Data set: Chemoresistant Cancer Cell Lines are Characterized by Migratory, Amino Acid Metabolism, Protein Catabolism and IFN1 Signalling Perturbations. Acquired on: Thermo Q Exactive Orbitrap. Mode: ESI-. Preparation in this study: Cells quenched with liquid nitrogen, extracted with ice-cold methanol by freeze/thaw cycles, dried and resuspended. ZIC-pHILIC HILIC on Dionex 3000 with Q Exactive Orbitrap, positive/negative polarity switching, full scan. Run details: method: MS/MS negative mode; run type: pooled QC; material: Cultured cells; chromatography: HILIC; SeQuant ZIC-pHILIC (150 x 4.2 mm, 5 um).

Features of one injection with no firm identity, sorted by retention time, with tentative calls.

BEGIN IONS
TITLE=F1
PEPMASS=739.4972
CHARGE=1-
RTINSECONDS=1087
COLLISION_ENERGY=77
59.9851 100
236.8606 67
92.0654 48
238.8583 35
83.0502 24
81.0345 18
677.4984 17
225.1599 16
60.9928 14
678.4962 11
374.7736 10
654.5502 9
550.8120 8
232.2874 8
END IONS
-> No confident formula. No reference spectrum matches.

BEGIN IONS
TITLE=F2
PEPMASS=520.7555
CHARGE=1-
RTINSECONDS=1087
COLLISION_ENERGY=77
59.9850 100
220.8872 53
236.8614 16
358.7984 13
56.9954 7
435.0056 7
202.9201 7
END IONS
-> Likely inorganic or metal-containing ion.

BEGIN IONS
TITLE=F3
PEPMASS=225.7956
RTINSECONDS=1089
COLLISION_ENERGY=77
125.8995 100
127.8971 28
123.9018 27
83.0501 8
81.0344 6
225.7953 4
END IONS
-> No confident formula. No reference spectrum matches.

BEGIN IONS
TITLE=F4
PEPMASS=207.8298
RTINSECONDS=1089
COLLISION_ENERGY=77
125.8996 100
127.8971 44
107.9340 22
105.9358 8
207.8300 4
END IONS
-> Likely inorganic or metal-containing ion.

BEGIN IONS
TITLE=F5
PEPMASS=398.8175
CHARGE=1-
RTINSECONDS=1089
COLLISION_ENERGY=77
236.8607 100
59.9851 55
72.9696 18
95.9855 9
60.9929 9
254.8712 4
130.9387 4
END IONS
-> Likely inorganic or metal-containing ion.

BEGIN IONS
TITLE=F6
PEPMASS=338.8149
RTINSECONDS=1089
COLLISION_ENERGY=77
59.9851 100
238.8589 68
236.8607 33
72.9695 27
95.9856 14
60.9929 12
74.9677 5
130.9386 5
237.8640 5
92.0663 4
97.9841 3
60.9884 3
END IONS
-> Likely inorganic or metal-containing ion.

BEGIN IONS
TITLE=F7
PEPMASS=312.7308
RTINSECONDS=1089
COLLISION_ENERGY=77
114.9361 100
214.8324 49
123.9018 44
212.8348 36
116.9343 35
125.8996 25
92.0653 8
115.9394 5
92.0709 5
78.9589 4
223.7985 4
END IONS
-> Likely inorganic or metal-containing ion.

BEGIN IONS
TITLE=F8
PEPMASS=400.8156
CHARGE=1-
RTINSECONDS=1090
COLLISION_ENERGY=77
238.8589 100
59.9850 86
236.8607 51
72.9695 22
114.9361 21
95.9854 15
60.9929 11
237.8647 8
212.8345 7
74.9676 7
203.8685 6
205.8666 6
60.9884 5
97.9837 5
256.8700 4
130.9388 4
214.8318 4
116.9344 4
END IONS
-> Likely inorganic or metal-containing ion.
